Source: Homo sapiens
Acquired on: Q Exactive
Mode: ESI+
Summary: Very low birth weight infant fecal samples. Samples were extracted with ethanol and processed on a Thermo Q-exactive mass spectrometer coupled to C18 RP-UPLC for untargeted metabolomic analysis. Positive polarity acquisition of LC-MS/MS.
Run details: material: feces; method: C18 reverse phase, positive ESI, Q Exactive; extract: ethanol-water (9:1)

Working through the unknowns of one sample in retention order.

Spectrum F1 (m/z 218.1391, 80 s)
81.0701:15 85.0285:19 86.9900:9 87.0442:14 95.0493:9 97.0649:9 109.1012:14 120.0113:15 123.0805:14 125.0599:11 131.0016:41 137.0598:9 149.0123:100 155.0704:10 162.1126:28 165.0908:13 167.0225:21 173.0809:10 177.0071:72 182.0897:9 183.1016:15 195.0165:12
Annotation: Best ion formula, uncertain: C10H20NO4+. Much of the strong signal is not assigned to this ion.

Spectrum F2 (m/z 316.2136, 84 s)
70.0654:6[C4H8N+] 84.0810:9[C5H10N+] 85.0285:8[C4H5O2+] 85.0651:9[C5H9O+] 87.0442:57[C4H7O2+] 99.0441:8[C5H7O2+] 102.0912:5[C5H12NO+] 105.0335:8[C7H5O+] 115.0389:7[C5H7O3+] 123.0441:13[C7H7O2+ loss of C9H23NO3] 123.1167:7[C9H15+ loss of C7H15NO5] 144.0653:3 147.0439:3 149.0599:42[C9H9O2+ loss of C7H21NO3] 150.0632:6 159.0654:25[C7H11O4+ loss of C9H19NO] 165.0547:31[C9H9O3+ loss of C7H21NO2] 175.0966:12[C8H15O4+ loss of C8H15NO] 176.0916:24[C7H14NO4+ loss of C9H16O] 216.1234:87[C10H18NO4+ loss of C6H12O] 217.1261:10 316.2116:100[C16H30NO5+ precursor]
Annotation: Ion C16H30NO5+, likely [M+H]+ of C16H29NO5; structure open. A better scan would help confirm this.
Possible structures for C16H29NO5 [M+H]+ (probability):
COC(=O)CCC(=O)OCCN1C(C)(C)CC(O)CC1(C)C 0.40
C=C(CC(=O)OC)OOCCN1C(C)(C)CC(O)CC1(C)C 0.05
COC(=O)CCC(=O)OCCN1C(C)(C)CCC(O)C1(C)C 0.03
something else 0.52

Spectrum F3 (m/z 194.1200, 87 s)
55.0183:4[C3H3O+ loss of C8H13NO] 56.9653:3 58.0656:14[C3H8N+ loss of C8H8O2] 89.0598:47 93.0697:4[C7H9+ loss of C4H7NO2] 99.0804:4[C6H11O+ loss of C5H5NO] 107.0857:11[C8H11+ loss of C3H5NO2] 121.1013:9 131.0016:9 131.0856:4[C10H11+ loss of CH5NO2] 133.0859:12 135.0441:50[C8H7O2+ loss of C3H9N] 135.0805:14[C9H11O+ loss of C2H5NO] 136.0474:4 141.0548:6 149.0123:26 149.0961:17[C10H13O+ loss of CH3NO] 164.9847:10 167.0228:6 177.0072:14 177.0908:10[C11H13O2+ loss of NH3] 194.1176:100[C11H16NO2+ precursor]
Annotation: Ion C11H16NO2+, likely [M+H]+ of C11H15NO2; structure open.

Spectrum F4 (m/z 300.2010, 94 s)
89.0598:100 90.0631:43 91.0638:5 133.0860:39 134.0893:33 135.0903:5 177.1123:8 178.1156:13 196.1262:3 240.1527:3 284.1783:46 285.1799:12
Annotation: Likely Hexaethylene glycol, OCCOCCOCCOCCOCCOCCO (C12H26O7, [M+NH4]+).

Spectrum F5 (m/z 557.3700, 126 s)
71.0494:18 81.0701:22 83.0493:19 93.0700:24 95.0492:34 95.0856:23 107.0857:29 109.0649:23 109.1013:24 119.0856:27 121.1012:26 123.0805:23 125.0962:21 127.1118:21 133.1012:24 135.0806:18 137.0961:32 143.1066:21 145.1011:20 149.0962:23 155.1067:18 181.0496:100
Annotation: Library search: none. No confident formula. Low-mass fragments fit 145.1011 C11H13+, 133.1012 C10H13+, 119.0856 C9H11+, 109.1013 C8H13+, 107.0857 C8H11+, 95.0856 C7H11+, 93.0700 C7H9+, 83.0493 C5H7O+, 81.0701 C6H9+, 71.0494 C4H7O+.

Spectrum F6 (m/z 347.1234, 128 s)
125.0597:8[C7H9O2+] 127.1117:6 138.0549:14[C7H8NO2+] 164.0707:9[C9H10NO2+ loss of C8H9NO4] 166.0500:15[C8H8NO3+ loss of C9H11NO3] 182.0812:14[C9H12NO3+ loss of C8H7NO3] 209.1174:38 226.0866:16[C14H12NO2+ loss of C3H7NO4] 241.0971:18[C14H13N2O2+ loss of C3H6O4] 268.0962:10[C16H14NO3+ loss of CH5NO3] 269.0920:13[C15H13N2O3+ loss of C2H6O3] 277.1796:5 283.1074:6[C16H15N2O3+ loss of CH2O2 + H2O] 286.1071:8[C16H16NO4+ loss of CH3NO2] 287.1024:24[C15H15N2O4+ loss of C2H4O2] 295.1896:14 301.1178:22[C16H17N2O4+ loss of CH2O2] 311.1020:8[C17H15N2O4+ loss of 2 H2O] 313.2001:8 319.1285:7[C16H19N2O5+ loss of CO] 329.1129:6[C17H17N2O5+ loss of H2O] 347.1241:100[C17H19N2O6+ precursor]
Annotation: Best ion formula, uncertain: C17H19N2O6+. A better scan would help confirm this.

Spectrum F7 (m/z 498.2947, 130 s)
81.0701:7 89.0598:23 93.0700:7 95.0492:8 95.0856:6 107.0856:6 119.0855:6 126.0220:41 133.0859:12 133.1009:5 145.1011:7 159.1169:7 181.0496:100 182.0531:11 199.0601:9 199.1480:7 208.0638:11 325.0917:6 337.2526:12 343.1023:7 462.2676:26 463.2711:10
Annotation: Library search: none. No confident formula. Low-mass fragments fit 159.1169 C12H15+, 145.1011 C11H13+, 133.1009 C10H13+, 119.0855 C9H11+, 107.0856 C8H11+, 95.0856 C7H11+, 93.0700 C7H9+, 89.0598 C4H9O2+, 81.0701 C6H9+. Commonly read as 89.0598 (polyethylene glycol unit), though other structures fit.

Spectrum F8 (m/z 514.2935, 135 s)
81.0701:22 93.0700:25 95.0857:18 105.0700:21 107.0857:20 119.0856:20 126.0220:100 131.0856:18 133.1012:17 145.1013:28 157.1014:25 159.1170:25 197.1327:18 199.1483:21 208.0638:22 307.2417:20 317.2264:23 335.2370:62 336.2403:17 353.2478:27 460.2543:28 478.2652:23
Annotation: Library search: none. No confident formula. Low-mass fragments fit 159.1170 C12H15+, 157.1014 C12H13+, 145.1013 C11H13+, 133.1012 C10H13+, 131.0856 C10H11+, 119.0856 C9H11+, 107.0857 C8H11+, 105.0700 C8H9+, 95.0857 C7H11+, 93.0700 C7H9+, 81.0701 C6H9+.

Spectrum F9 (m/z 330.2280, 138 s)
71.0495:17[C4H7O+] 81.0701:24[C6H9+] 93.0700:16[C7H9+] 95.0856:18[C7H11+] 97.0650:16[C6H9O+] 107.0856:20[C8H11+] 109.0649:19[C7H9O+] 121.1014:19 123.0805:17[C8H11O+] 125.0599:26[C7H9O2+] 127.1118:25[C8H15O+] 155.1068:23[C9H15O2+ loss of C8H17NO3] 167.1068:16[C10H15O2+ loss of C7H17NO3] 191.1069:27 209.1175:75 241.0863:17 249.1486:18[C15H21O3+ loss of C2H11NO2] 267.1590:100[C15H23O4+ loss of C2H9NO] 268.1623:20 277.1798:48[C17H25O3+ loss of 2 H2O + NH3] 295.1906:16[C17H27O4+ loss of H2O + NH3] 330.2283:16[C17H32NO5+ precursor]
Annotation: Best ion formula, uncertain: C17H32NO5+. A better scan would help confirm this.
Possible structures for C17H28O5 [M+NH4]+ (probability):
Arteether, CCOC1OC2OC3(C)CCC4C(C)CCC(C1C)C24OO3 0.20
7-O-methylkoninginin D, CCCCCCC(O)C1CC(OC)C2=C(O1)C(O)CCC2=O 0.03
something else 0.77

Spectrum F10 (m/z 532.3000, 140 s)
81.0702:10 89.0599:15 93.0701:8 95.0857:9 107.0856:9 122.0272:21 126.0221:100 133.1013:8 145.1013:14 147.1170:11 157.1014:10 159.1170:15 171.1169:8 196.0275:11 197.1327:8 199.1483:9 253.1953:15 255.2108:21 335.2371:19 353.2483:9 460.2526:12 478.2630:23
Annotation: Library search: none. No confident formula. Low-mass fragments fit 171.1169 C13H15+, 159.1170 C12H15+, 157.1014 C12H13+, 147.1170 C11H15+, 145.1013 C11H13+, 133.1013 C10H13+, 107.0856 C8H11+, 95.0857 C7H11+, 93.0701 C7H9+, 89.0599 C4H9O2+, 81.0702 C6H9+.

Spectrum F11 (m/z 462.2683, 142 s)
81.0701:20[C6H9+] 84.0810:19[C5H10N+] 93.0700:15[C7H9+] 95.0856:15[C7H11+] 105.0700:16[C8H9+] 107.0857:17[C8H11+] 121.1013:15 126.0221:100[C2H8NO3S+] 130.0864:15[C6H12NO2+] 133.1012:15[C10H13+] 145.1013:18[C11H13+] 147.1171:14[C11H15+] 157.1002:15 159.1171:32[C12H15+] 161.1327:20[C12H17+] 199.1483:28[C15H19+] 208.0641:22[C7H14NO4S+] 209.1333:18[C16H17+] 213.1639:16[C16H21+] 319.2420:21[C24H31+ loss of C2H9NO4S] 337.2526:34[C24H33O+ loss of C2H7NO3S] 462.2682:29[C26H40NO4S+ precursor]
Annotation: Best ion formula, uncertain: C26H40NO4S+.

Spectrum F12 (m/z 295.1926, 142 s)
71.0495:37[C4H7O+] 81.0701:57[C6H9+] 93.0700:52[C7H9+] 95.0856:69[C7H11+] 99.0441:100[C5H7O2+ loss of C12H20O2] 99.0805:38[C6H11O+ loss of C11H16O3] 105.0700:30[C8H9+ loss of C9H18O4] 107.0856:66[C8H11+ loss of C9H16O4] 109.0649:50[C7H9O+ loss of C10H18O3] 111.0805:31[C7H11O+ loss of C10H16O3] 119.0856:42[C9H11+ loss of C8H16O4] 123.0805:55[C8H11O+ loss of C9H16O3] 125.0962:78[C8H13O+ loss of C9H14O3] 133.1012:46[C10H13+ loss of C7H14O4] 135.0805:78[C9H11O+ loss of C8H16O3] 137.0961:39[C9H13O+ loss of C8H14O3] 149.0963:35[C10H13O+ loss of C7H14O3] 153.0911:34[C9H13O2+ loss of C8H14O2] 157.1013:34[C12H13+ loss of C5H14O4] 159.1170:72[C12H15+ loss of C5H12O4] 173.1325:35[C13H17+ loss of C4H10O4] 201.1274:42[C14H17O+ loss of C3H10O3]
Annotation: Ion C17H27O4+, likely [M+H]+ of C17H26O4; structure open.

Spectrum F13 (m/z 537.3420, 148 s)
81.0702:49[C6H9+] 83.0494:53[C5H7O+] 89.0598:100 93.0699:52[C7H9+] 95.0492:41[C6H7O+] 95.0856:67[C7H11+] 105.0700:33[C8H9+] 107.0856:65[C8H11+] 109.1013:65[C8H13+] 119.0855:54[C9H11+] 121.1013:57 123.0805:45[C8H11O+] 133.0860:53 133.1012:52[C10H13+] 135.0806:34[C9H11O+] 137.0962:54[C9H13O+] 145.1012:43[C11H13+] 147.1167:34[C11H15+] 148.0039:69 149.0963:44[C10H13O+] 159.1171:32[C12H15+] 163.1119:33[C11H15O+]
Annotation: Best ion formula, uncertain: C30H49O8+. A better scan would help confirm this.

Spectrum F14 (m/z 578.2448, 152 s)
81.0701:9[C6H9+] 89.0598:8[C4H9O2+] 93.0699:7[C7H9+] 95.0856:9[C7H11+] 107.0856:9[C8H11+] 109.1012:7[C8H13+] 126.0220:100[C2H8NO3S+] 133.1012:7[C10H13+] 145.1012:10[C11H13+] 147.1171:7[C11H15+] 159.1169:14[C12H15+] 161.1328:7[C12H17+] 199.1483:8[C15H19+] 208.0641:14[C7H14NO4S+] 209.1329:10[C16H17+] 213.1638:7[C16H21+] 227.1437:9[C16H19O+] 319.2422:12[C24H31+] 337.2526:28[C24H33O+] 338.2560:7 462.2676:10[C22H40NO9+ loss of C4H4S2] 480.2783:9[C26H42NO5S+ loss of H2O4S]
Annotation: [M+H-H2O]+ of C26H45NO10S2; a weak lead is 3-Sulfocholyltaurine, CC(CCC(=O)NCCS(=O)(=O)O)C1CCC2C3C(O)CC4CC(OS(=O)(=O)O)CCC4(C)C3CC(O)C12C or something close to it. Class: Steroids and steroid derivatives.
Possible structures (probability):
3-Sulfocholyltaurine, CC(CCC(=O)NCCS(=O)(=O)O)C1CCC2C3C(O)CC4CC(OS(=O)(=O)O)CCC4(C)C3CC(O)C12C as [M+H-H2O]+ 0.20
CC(CCC(=O)NCCS(=O)(=O)O)C1CCC2C3C(OS(=O)(=O)O)CC4CC(O)CCC4(C)C3CC(O)C12C as [M+H-H2O]+ 0.07
CC(CCC(=O)NCCS(=O)(=O)O)C1CCC2C3C(O)C=C4CC(OS(=O)(=O)O)CCC4(C)C3CCC12C as [M+H]+ 0.06
something else 0.67

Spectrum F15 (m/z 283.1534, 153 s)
93.0699:27[C7H9+ loss of C8H14O5] 95.0855:31[C7H11+ loss of C8H12O5] 99.0441:52[C5H7O2+ loss of C10H16O3] 101.0597:25[C5H9O2+ loss of C10H14O3] 107.0491:74[C7H7O+ loss of C8H16O4] 107.0855:24[C8H11+ loss of C7H12O5] 108.0525:32 121.1011:19 133.0648:24[C9H9O+ loss of C6H14O4] 134.0681:21 135.1168:55[C10H15+ loss of C5H8O5] 145.1012:36[C11H13+ loss of C4H10O5] 147.0805:20[C10H11O+ loss of C5H12O4] 163.1118:88[C11H15O+ loss of C4H8O4] 183.1016:43[C10H15O3+ loss of C5H8O2] 188.1152:18 205.1224:30[C13H17O2+ loss of C2H6O3] 223.1330:41[C13H19O3+ loss of C2H4O2] 227.1279:100[C12H19O4+ loss of C3H4O] 247.1327:31[C15H19O3+ loss of 2 H2O] 265.1432:52[C15H21O4+ loss of H2O] 283.1529:34[C15H23O5+ precursor]
Annotation: Composition C15H23O5+; not identified further. A better scan would help confirm this.
